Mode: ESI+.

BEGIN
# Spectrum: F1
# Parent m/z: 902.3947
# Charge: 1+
  83.0493,10 C5H7O+
  91.0544,49 C7H7+
  92.0579,3
  119.0855,100 C9H11+
  120.0891,9
  377.0554,5
  571.1627,4
  649.2147,7
  689.2447,10 C38H43O8P2+
  690.2484,5
  767.2945,5
  807.3147,3
  885.3673,51 C53H59O8P2+ loss of NH3
  886.3715,38 C53H60O8P2+•
  887.3760,7
END
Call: Best ion formula, uncertain: C53H62NO8P2+. It comes off at 37.6 min.
Chance of each structure for C53H58O8P2 [M+NH4]+: 0.46 CC(C)(c1ccccc1)c1ccc(OP2(=O)OCC3(CO2)COP(=O)(Oc2ccc(C(C)(C)c4ccccc4)cc2C(C)(C)c2ccccc2)OC3)c(C(C)(C)c2ccccc2)c1; 0.54 something else

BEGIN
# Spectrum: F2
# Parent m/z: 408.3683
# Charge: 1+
  57.0703,22 C4H9+
  71.0859,29 C5H11+
  85.1014,17 C6H13+
  89.0599,100
  90.0632,4
  97.1014,3
  107.0703,7 C4H11O3+
  133.0859,30
  151.0965,4 C6H15O4+
  177.1121,6
  195.1225,21 C8H19O5+
  360.3223,4
  391.3413,82 C22H47O5+ loss of NH3
  392.3446,23
  406.3286,11
END
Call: [M+NH4]+ of C22H46O5; a weak lead is 2-[2-[2-(2-tetradecoxyethoxy)ethoxy]ethoxy]ethanol, CCCCCCCCCCCCCCOCCOCCOCCOCCO or something close to it. Likely class: Organooxygen compounds. It comes off at 37.3 min.
Chance of each structure for C22H46O5 [M+NH4]+: 0.40 2-[2-[2-(2-tetradecoxyethoxy)ethoxy]ethoxy]ethanol, CCCCCCCCCCCCCCOCCOCCOCCOCCO; 0.60 something else

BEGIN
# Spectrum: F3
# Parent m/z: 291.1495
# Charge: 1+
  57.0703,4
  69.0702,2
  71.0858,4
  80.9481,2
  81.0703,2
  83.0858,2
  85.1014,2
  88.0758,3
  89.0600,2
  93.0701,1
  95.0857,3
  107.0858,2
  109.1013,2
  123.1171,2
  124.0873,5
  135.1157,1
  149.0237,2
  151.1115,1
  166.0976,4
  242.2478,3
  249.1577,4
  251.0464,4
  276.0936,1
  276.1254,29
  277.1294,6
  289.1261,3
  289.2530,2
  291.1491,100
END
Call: Fragments with one fitting formula: 123.1171 C9H15+, 109.1013 C8H13+, 107.0858 C8H11+, 95.0857 C7H11+, 93.0701 C7H9+, 89.0600 C4H9O2+, 88.0758 C4H10NO+, 85.1014 C6H13+, 83.0858 C6H11+, 81.0703 C6H9+, 71.0858 C5H11+, 69.0702 C5H9+, 57.0703 C4H9+. Ranked ion formulas (unconfirmed): C19H19N2O+ (52% of fragment height). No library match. It comes off at 37.2 min.

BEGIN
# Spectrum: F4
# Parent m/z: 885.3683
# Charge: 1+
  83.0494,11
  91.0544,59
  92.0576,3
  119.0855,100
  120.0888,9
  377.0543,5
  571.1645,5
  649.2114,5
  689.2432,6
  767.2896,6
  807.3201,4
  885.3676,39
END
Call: Fragments with one fitting formula: 119.0855 C9H11+, 91.0544 C7H7+, 83.0494 C5H7O+. Possible markers: 91.0544 (benzyl or tropylium). No formula scored well. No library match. It comes off at 37.5 min.

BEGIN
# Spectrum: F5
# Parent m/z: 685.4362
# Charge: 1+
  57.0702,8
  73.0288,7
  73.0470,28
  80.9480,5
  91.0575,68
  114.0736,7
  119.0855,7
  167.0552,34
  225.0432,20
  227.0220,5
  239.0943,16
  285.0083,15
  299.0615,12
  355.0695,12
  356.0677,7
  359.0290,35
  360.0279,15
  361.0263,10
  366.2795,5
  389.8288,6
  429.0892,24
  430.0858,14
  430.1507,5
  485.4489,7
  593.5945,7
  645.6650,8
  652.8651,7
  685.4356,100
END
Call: Ion formula C42H63NaO4P+; adduct and structure open. Another ion of the same compound would help confirm this. It comes off at 37.2 min.

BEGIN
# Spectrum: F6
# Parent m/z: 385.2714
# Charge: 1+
  55.0547,12 C4H7+
  57.0703,21 C4H9+
  67.0546,8 C5H7+
  69.0703,32 C5H9+
  71.0859,20 C5H11+
  81.0701,19 C6H9+
  83.0858,32 C6H11+
  85.1015,11 C6H13+
  93.0701,8 C7H9+
  95.0856,21 C7H11+
  97.1014,28 C7H13+
  100.0759,7
  107.0855,7 C8H11+
  109.1013,14 C8H13+
  111.0807,8 C7H11O+
  111.1168,12 C8H15+
  114.0917,11
  121.1015,11 C9H13+
  125.0960,6 C8H13O+
  135.1166,11 C10H15+
  149.1322,10 C11H17+
  218.1028,11
  303.3038,9
  321.3141,14
  338.3412,100
  339.3448,32
  383.3056,6
  385.2702,47 C20H42KO4+ (precursor)
END
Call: Ion formula C20H42KO4+; adduct and structure open. Likely class: Organooxygen compounds. Another ion of the same compound would help confirm this. It comes off at 37.4 min.

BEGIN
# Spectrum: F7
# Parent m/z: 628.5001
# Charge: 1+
  57.0703,24 C4H9+
  69.0702,4 C5H9+
  71.0859,30 C5H11+
  73.0651,9 C4H9O+
  83.0856,4
  85.1014,21 C6H13+
  87.0442,8 C4H7O2+
  89.0599,100 C4H9O2+
  90.0632,4
  97.1014,5 C7H13+
  117.0913,6 C6H13O2+
  133.0858,43 C6H13O3+
  134.0888,3
  177.1119,12 C8H17O4+
  221.1376,3
  285.2775,6 C18H37O2+
  329.3049,3
  415.2550,4
  611.4725,25 C32H67O10+ loss of NH3
  612.4777,12
  628.5001,33 C32H70NO10+ (precursor)
END
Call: Likely formula C32H66O10 ([M+NH4]+, ion C32H70NO10+). Likely class: Organooxygen compounds. It comes off at 37.3 min.
Chance of each structure for C32H66O10 [M+NH4]+: 0.30 CCCCCCCCCCCCCCOCCOCCOCCOCCOCCOCCOCCOCCOCCO; 0.70 something else

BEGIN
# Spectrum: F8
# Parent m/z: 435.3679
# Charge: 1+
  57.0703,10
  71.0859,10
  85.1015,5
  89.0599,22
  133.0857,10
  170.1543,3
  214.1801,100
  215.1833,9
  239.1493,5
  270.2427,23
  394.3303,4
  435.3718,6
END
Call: Ion formula C24H51O6+; adduct and structure open. Another ion of the same compound would help confirm this. Much of the strong signal is not assigned to this ion. It comes off at 37.4 min.

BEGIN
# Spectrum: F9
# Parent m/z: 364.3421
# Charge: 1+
  57.0704,24 C4H9+
  71.0859,27 C5H11+
  85.1014,19 C6H13+
  89.0599,100
  90.0632,4
  107.0705,5 C4H11O3+
  133.0858,21
  151.0964,52 C6H15O4+
  347.3153,62 C20H43O4+ loss of NH3
  348.3183,16
END
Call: [M+NH4]+ of C20H42O4; a weak lead is 2-[2-(2-tetradecoxyethoxy)ethoxy]ethanol, CCCCCCCCCCCCCCOCCOCCOCCO or something close to it. Likely class: Organooxygen compounds. It comes off at 37.4 min.
Chance of each structure for C20H42O4 [M+NH4]+: 0.59 2-[2-(2-tetradecoxyethoxy)ethoxy]ethanol, CCCCCCCCCCCCCCOCCOCCOCCO; 0.41 something else

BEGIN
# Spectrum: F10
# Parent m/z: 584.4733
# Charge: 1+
  57.0703,27 C4H9+
  69.0702,5 C5H9+
  71.0859,31 C5H11+
  73.0651,7 C4H9O+
  83.0858,8 C6H11+
  85.1014,20 C6H13+
  87.0442,5 C4H7O2+
  89.0599,100 C4H9O2+
  90.0633,6
  97.1016,4 C7H13+
  117.0909,5 C6H13O2+
  133.0858,41 C6H13O3+
  177.1120,12 C8H17O4+
  215.1274,7 C11H19O4+
  285.2780,7 C18H37O2+
  325.3090,5
  329.3033,4
  371.2274,6 C16H35O9+
  567.4462,37 C30H63O9+ loss of NH3
  568.4496,12
  584.4757,37 C30H66NO9+ (precursor)
END
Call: [M+NH4]+ of C30H62O9; a weak lead is CCCCCCCCCCCCCCOCCOCCOCCOCCOCCOCCOCCOCCO or something close to it. Likely class: Organooxygen compounds. It comes off at 37.3 min.
Chance of each structure for C30H62O9 [M+NH4]+: 0.35 CCCCCCCCCCCCCCOCCOCCOCCOCCOCCOCCOCCOCCO; 0.65 something else

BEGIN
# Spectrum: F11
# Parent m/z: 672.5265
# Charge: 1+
  57.0703,23 C4H9+
  69.0702,4
  71.0859,33 C5H11+
  73.0651,10 C4H9O+
  83.0856,5 C6H11+
  85.1015,21 C6H13+
  87.0441,7 C4H7O2+
  89.0599,100 C4H9O2+
  90.0633,4
  97.1013,6 C7H13+
  99.1168,4
  117.0910,7 C6H13O2+
  119.0854,6 C9H11+
  133.0859,38 C6H13O3+
  177.1120,13 C8H17O4+
  221.1381,4
  285.2778,6 C18H37O2+
  329.3044,4 C20H41O3+
  459.2790,4
  655.4984,25 C34H71O11+ loss of NH3
  656.4991,9
  672.5246,39 C34H74NO11+ (precursor)
END
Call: [M+NH4]+ of C34H70O11; a weak lead is CCCCCCCCCCCCCCOCCOCCOCCOCCOCCOCCOCCOCCOCCOCCO or something close to it. Likely class: Organooxygen compounds. It comes off at 37.3 min.
Chance of each structure for C34H70O11 [M+NH4]+: 0.58 CCCCCCCCCCCCCCOCCOCCOCCOCCOCCOCCOCCOCCOCCOCCO; 0.42 something else

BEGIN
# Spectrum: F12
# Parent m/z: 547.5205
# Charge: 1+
  57.0703,6 C4H9+
  58.0657,4 C3H8N+
  67.0546,4
  69.0703,6 C5H9+
  71.0858,4 C5H11+
  80.9480,4
  81.0702,26 C6H9+
  83.0859,6 C6H11+
  84.0812,9 C5H10N+
  95.0857,10 C7H11+
  97.1016,4
  107.9670,3
  109.1016,3
  119.0857,5 C9H11+
  123.1169,100 C9H15+
  124.1204,11
  270.2434,9 C16H32NO2+
  326.3056,4
  408.3846,8 C26H50NO2+
  446.4389,4
  474.4306,26 C31H56NO2+ loss of C4H11N
  475.4321,10
  547.5203,93 C35H67N2O2+ (precursor)
END
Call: Likely formula C35H66N2O2 ([M+H]+, ion C35H67N2O2+). It comes off at 37.5 min.
Chance of each structure for C35H66N2O2 [M+H]+: 0.18 CCCCCCCCCCCCCCCCCCCCCCC1CC(=O)N(C2CC(C)(C)NC(C)(C)C2)C1=O (in silico); 0.05 CCCCCCCCCCCCCCCCC(C)C(C)CC1C(=O)N(C2CC(C)(C)NC(C)(C)C2)C(=O)C1C; 0.04 CCCCCCCCCCCCCCCCCCC(C)CC1C(=O)N(C2CC(C)(C)NC(C)(C)C2)C(=O)C1C; 0.73 something else

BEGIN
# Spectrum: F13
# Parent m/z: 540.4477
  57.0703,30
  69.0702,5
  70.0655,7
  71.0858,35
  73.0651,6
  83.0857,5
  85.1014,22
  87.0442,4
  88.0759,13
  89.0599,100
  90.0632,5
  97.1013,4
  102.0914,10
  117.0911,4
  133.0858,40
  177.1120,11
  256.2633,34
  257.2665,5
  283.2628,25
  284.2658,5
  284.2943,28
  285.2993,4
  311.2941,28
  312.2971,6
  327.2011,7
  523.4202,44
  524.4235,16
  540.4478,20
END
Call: Precursor loses NH3 to 523.4202. Fragments with one fitting formula: 89.0599 C4H9O2+, 88.0759 C4H10NO+, 85.1014 C6H13+, 83.0857 C6H11+, 73.0651 C4H9O+, 71.0858 C5H11+, 70.0655 C4H8N+, 57.0703 C4H9+. Possible markers: 89.0599 (polyethylene glycol unit). No formula scored well. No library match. It comes off at 37.3 min.

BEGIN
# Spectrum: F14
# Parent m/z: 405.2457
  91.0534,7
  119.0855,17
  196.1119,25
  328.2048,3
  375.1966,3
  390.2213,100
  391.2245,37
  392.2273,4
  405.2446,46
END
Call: Fragments with one fitting formula: 119.0855 C9H11+, 91.0534 C7H7+. No formula scored well. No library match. It comes off at 37.3 min.

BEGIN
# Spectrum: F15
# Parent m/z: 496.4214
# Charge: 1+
  57.0703,25 C4H9+
  69.0703,3
  71.0859,31 C5H11+
  73.0651,6 C4H9O+
  83.0858,4
  85.1014,18 C6H13+
  89.0599,100
  90.0633,4
  97.1013,4 C7H13+
  107.0705,4
  133.0859,35
  177.1120,11
  283.1749,10 C12H27O7+
  285.2782,5
  479.3942,57 C26H55O7+ loss of NH3
  480.3976,19
  494.5657,10
  496.4202,10 C26H58NO7+ (precursor)
END
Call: [M+NH4]+ of C26H54O7; a weak lead is 3,6,9,12,15,18-Hexaoxadotriacontan-1-ol, CCCCCCCCCCCCCCOCCOCCOCCOCCOCCOCCO or something close to it. It comes off at 37.3 min.
Chance of each structure for C26H54O7 [M+NH4]+: 0.34 3,6,9,12,15,18-Hexaoxadotriacontan-1-ol, CCCCCCCCCCCCCCOCCOCCOCCOCCOCCOCCO; 0.66 something else

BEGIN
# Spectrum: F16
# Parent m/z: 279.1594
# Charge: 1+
  57.0703,9 C4H9+
  81.0702,3
  95.0856,4
  149.0232,100 C8H5O3+
  150.0267,10
  264.0896,6
  277.1332,6
END
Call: Likely formula C16H22O4 ([M+H]+, ion C16H23O4+). Likely class: Benzene and substituted derivatives. It comes off at 37.2 min.
Chance of each structure for C16H22O4 [M+H]+: 0.30 Dibutyl phthalate, CCCCOC(=O)c1ccccc1C(=O)OCCCC; 0.08 Diisobutyl phthalate, CC(C)COC(=O)c1ccccc1C(=O)OCC(C)C; 0.62 something else

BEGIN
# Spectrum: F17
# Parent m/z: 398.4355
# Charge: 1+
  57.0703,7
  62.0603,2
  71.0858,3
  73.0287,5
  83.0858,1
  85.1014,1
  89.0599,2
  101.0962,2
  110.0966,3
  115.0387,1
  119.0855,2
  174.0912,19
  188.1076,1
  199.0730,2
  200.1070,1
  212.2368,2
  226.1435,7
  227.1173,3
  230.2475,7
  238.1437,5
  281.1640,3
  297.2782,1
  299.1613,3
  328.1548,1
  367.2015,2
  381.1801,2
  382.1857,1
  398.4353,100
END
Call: Ion formula C26H56NO+; adduct and structure open. It comes off at 37.4 min.

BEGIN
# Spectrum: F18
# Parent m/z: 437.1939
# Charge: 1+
  57.0703,5 C4H9+
  69.0701,2 C5H9+
  71.0858,6 C5H11+
  73.0287,2 C3H5O2+
  80.9476,2
  81.0703,3 C6H9+
  83.0858,2 C6H11+
  85.1014,4 C6H13+
  87.0444,2 C4H7O2+
  89.0601,12
  95.0858,3 C7H11+
  107.9671,2
  109.1012,2 C8H13+
  123.1169,2 C9H15+
  123.9407,2
  125.0961,2 C8H13O+
  133.0861,5
  155.0701,2 C8H11O3+
  227.2010,4
  239.1498,3 C10H23O6+
  267.1146,2
  303.1209,2 C15H20NaO5+
  323.1383,2
  352.1420,3
  353.1501,4
  394.2928,5
  421.3531,6
  437.1936,100 C24H30NaO6+ (precursor)
END
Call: Best ion formula, uncertain: C24H30NaO6+. It comes off at 37.1 min.

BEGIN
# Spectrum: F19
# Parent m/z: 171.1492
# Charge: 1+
  55.0547,4 C4H7+
  72.0447,49 C3H6NO+ loss of C6H13N
  83.0858,13 C6H11+ loss of C3H8N2O
  88.0760,9 C4H10NO+ loss of C5H9N
  89.0712,70 C3H9N2O+ loss of C6H10
  171.1491,100 C9H19N2O+ (precursor)
END
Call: Likely formula C9H18N2O ([M+H]+, ion C9H19N2O+). It comes off at 37.1 min.
Chance of each structure for C9H18N2O [M+H]+: 0.14 3-Cyclohexyl-1,1-dimethylurea, CN(C)C(=O)NC1CCCCC1; 0.86 something else

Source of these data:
Organism: Mitragyna speciosa
Mass spectrometer: Q Exactive Plus
Strain: red vein
Material: leaf
Method: positive mode, Q Exactive Plus
Project: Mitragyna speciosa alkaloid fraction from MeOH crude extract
